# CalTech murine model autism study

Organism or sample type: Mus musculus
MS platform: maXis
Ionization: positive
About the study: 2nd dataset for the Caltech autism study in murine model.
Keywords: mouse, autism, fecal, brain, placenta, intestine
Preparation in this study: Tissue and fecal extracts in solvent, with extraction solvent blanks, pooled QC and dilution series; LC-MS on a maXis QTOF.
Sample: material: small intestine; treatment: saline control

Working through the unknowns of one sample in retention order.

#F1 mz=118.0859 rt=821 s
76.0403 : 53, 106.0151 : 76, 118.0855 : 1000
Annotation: Best ion formula, uncertain: C5H12NO2+. This scan alone may not settle the call.

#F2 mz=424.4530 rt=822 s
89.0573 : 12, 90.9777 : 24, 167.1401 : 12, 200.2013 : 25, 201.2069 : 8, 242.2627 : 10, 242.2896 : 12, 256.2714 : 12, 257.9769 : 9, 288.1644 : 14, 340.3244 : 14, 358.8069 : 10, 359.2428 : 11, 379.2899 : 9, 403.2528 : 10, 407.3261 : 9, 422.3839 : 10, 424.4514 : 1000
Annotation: Best ion formula, uncertain: C28H58NO+. This scan alone may not settle the call.

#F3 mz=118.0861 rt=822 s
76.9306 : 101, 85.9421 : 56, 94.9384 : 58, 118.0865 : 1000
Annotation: Best ion formula, uncertain: C5H12NO2+. This scan alone may not settle the call.

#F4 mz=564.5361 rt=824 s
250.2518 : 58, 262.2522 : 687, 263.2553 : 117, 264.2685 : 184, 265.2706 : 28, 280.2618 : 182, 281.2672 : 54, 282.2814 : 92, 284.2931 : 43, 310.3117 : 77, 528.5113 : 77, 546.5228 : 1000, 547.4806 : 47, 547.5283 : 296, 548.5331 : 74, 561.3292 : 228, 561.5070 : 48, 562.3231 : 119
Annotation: Mass differences fit H2O to 546.5228. C36H70NO3+; most likely C36H69NO3 as [M+H]+. No structure assigned. This scan alone may not settle the call. Estimated probability 0.83.
Possible structures for C36H69NO3 [M+H]+ (probability): CCCCCCCCC=CCCCCCCCC(=O)NC(CO)C(=O)CCCCCCCCCCCCCCC (in silico) (11%); (2-amino-3-hydroxyoctadec-4-enyl) (Z)-octadec-9-enoate, CCCCCCCCC=CCCCCCCCC(=O)OCC(N)C(O)C=CCCCCCCCCCCCCC (8%); other (81%)

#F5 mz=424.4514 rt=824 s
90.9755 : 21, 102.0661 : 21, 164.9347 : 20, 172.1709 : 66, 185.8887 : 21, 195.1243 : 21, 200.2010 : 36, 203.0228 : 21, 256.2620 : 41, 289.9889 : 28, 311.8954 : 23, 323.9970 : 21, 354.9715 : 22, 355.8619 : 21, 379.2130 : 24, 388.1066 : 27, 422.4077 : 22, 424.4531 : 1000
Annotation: Best ion formula, uncertain: C28H58NO+. This scan alone may not settle the call.

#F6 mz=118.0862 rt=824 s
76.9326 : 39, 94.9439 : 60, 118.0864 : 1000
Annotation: Best ion formula, uncertain: C5H12NO2+.

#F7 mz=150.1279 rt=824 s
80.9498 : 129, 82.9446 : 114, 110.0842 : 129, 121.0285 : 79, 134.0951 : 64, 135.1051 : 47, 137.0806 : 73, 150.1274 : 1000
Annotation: Best ion formula, uncertain: C10H16N+.

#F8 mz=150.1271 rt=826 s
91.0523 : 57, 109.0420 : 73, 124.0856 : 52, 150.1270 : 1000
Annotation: Mass differences fit C3H9N to 91.0523. Best ion formula, uncertain: C10H16N+. This scan alone may not settle the call.
